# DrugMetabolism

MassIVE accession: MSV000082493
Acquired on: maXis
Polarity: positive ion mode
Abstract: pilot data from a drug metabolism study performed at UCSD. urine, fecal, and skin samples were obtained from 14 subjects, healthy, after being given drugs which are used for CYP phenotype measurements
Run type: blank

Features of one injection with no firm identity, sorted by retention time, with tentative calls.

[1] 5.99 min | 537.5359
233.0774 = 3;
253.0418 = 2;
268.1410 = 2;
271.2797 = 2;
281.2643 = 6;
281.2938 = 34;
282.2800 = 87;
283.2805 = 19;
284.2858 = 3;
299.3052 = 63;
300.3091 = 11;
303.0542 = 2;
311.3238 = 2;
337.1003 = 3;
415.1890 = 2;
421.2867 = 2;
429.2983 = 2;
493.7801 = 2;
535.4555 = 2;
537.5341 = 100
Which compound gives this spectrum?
Tentatively N-[2-(hexadecanoylamino)ethyl]hexadecanamide, CCCCCCCCCCCCCCCC(=O)NCCNC(=O)CCCCCCCCCCCCCCC or a related isomer (C34H68N2O2, [M+H]+). Likely class: Fatty Acyls. A better scan would help confirm this.
Candidates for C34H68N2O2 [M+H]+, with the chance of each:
  N-[2-(hexadecanoylamino)ethyl]hexadecanamide, CCCCCCCCCCCCCCCC(=O)NCCNC(=O)CCCCCCCCCCCCCCC 0.61
  other 0.39
Fragment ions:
  m/z 281.2938 C18H37N2+
  m/z 282.2800 C18H36NO+
  m/z 299.3052 C18H39N2O+
  m/z 537.5341 C34H69N2O2+ (precursor)

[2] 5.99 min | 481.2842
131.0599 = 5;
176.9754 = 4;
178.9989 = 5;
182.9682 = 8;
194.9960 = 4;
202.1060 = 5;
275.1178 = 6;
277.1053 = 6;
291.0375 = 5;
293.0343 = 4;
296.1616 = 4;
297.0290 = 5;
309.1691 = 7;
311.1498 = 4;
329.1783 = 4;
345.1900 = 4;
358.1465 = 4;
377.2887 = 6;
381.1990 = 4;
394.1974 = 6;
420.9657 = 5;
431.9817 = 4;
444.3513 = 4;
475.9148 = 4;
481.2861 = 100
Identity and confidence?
Composition C28H43NaO3P+; not identified further. Another ion of the same compound would help confirm this.

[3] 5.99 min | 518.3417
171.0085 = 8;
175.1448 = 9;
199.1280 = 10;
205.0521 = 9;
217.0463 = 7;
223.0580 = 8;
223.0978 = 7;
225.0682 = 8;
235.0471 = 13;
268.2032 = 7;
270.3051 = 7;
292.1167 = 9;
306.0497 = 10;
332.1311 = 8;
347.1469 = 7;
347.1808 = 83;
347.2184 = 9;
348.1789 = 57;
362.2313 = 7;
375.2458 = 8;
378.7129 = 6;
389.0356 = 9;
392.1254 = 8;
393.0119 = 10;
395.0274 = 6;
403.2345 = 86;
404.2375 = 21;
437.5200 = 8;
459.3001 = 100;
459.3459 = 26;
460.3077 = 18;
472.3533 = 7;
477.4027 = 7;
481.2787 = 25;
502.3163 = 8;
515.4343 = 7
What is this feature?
Best ion formula, uncertain: C30H49NO4P+. A better scan would help confirm this.

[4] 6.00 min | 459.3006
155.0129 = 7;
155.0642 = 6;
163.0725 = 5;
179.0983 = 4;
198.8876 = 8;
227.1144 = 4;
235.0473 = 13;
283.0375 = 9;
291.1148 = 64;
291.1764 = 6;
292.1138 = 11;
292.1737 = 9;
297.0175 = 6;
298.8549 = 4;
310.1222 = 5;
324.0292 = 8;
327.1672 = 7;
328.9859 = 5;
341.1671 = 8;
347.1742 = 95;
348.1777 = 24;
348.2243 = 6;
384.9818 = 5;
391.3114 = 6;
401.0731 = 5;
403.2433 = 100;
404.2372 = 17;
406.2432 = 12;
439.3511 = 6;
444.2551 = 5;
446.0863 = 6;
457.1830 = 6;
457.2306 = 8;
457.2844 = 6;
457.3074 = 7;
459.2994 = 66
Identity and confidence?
Composition C28H44O3P+; not identified further. A better scan would help confirm this.

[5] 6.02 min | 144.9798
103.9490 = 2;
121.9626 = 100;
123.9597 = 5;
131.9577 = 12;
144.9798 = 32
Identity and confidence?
Reads as inorganic or metal-containing ion. A better scan would help confirm this.

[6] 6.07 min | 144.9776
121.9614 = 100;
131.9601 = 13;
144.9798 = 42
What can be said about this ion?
Reads as inorganic or metal-containing ion.

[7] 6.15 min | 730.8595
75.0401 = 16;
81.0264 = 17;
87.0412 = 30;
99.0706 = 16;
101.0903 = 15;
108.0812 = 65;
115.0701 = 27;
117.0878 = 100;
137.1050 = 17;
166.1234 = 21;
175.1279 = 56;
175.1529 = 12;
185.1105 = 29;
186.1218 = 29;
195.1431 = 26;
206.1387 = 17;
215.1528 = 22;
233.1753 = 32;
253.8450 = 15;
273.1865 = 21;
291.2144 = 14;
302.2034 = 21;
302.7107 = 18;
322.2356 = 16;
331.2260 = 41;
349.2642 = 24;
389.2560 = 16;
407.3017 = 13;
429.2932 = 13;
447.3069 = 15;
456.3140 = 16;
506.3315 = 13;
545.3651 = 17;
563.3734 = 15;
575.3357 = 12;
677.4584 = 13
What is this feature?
Unassigned.

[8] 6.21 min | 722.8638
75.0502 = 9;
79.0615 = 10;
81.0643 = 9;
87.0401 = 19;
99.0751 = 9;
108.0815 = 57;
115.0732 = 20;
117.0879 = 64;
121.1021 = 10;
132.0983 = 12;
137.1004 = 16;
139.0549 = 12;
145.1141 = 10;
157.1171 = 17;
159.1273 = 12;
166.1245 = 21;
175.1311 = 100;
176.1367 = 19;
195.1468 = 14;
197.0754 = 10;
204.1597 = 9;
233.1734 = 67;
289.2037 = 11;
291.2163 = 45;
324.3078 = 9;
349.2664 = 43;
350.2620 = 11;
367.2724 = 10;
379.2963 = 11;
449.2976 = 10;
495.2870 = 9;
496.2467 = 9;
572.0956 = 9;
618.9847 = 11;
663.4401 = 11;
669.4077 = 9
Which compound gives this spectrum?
Unassigned.

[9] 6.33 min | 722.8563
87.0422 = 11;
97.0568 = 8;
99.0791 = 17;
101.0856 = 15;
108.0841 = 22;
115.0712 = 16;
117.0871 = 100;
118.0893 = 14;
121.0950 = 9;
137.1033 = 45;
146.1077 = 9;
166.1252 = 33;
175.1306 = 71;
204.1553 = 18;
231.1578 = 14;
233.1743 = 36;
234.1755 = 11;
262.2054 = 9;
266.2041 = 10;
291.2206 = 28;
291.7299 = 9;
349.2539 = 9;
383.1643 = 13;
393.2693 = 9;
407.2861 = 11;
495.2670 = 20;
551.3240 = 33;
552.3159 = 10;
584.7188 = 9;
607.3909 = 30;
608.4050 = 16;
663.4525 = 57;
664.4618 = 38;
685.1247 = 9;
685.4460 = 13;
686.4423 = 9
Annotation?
No confident match or formula.

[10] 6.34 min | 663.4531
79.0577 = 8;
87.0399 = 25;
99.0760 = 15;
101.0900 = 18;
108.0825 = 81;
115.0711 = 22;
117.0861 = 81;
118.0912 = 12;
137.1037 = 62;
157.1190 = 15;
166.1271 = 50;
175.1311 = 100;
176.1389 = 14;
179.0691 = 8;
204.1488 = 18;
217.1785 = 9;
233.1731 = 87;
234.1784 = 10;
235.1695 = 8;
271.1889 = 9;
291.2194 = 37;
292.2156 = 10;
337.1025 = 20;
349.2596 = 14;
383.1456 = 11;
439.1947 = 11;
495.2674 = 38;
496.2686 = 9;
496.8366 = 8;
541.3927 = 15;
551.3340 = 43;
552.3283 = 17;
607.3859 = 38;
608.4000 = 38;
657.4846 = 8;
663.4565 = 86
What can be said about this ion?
Composition C42H64O4P+; not identified further. A better scan would help confirm this. Much of the strong signal is not assigned to this ion.

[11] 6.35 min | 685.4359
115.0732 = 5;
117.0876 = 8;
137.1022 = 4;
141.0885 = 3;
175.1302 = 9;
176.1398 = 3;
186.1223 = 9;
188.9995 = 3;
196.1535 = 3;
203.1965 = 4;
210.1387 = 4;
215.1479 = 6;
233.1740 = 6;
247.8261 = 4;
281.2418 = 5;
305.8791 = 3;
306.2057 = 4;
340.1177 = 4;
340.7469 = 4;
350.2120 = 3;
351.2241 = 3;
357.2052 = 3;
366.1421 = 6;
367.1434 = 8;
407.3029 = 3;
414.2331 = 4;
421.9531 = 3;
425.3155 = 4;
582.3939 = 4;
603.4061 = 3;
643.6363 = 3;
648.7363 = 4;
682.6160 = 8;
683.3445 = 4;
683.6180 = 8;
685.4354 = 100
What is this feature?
Composition C42H63NaO4P+; not identified further. Another ion of the same compound would help confirm this.

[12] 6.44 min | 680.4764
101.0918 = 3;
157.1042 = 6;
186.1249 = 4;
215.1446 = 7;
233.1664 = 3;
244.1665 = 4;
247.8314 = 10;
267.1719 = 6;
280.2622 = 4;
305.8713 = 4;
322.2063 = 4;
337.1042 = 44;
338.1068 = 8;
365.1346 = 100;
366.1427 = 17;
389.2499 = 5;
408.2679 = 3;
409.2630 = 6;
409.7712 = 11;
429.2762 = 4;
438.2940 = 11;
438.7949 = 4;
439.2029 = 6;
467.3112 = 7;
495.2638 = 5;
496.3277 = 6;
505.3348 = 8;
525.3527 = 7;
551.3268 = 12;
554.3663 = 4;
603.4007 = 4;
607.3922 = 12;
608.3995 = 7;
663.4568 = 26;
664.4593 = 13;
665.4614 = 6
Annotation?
Best ion formula, uncertain: C42H67NO4P+. A better scan would help confirm this.

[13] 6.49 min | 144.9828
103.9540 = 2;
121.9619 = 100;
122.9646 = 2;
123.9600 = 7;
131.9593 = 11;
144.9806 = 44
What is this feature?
Reads as inorganic or metal-containing ion. A better scan would help confirm this.

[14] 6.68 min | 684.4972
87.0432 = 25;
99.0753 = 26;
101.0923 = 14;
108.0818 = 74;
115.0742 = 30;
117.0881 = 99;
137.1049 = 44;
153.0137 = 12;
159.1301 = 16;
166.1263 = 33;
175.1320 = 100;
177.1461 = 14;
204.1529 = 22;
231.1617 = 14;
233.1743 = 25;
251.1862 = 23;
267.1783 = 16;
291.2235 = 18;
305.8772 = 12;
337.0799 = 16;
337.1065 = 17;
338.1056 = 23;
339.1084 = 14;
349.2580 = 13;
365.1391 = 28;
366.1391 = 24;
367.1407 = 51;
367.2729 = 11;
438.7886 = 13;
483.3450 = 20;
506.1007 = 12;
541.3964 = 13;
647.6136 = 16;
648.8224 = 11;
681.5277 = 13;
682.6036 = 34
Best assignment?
Not annotated.

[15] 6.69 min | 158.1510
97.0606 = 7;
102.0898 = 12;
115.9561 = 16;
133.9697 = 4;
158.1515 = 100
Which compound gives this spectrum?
Reads as inorganic or metal-containing ion. A better scan would help confirm this.

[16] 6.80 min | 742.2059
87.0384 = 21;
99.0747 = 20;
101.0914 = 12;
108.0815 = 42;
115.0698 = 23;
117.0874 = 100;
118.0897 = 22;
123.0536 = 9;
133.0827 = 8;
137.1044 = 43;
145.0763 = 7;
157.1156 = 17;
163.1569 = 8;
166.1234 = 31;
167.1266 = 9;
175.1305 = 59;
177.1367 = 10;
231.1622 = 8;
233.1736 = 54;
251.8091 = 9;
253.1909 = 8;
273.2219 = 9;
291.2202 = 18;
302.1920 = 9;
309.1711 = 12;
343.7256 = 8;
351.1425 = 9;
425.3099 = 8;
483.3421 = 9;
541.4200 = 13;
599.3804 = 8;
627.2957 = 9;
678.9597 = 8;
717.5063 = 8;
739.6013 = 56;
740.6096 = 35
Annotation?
Not annotated.
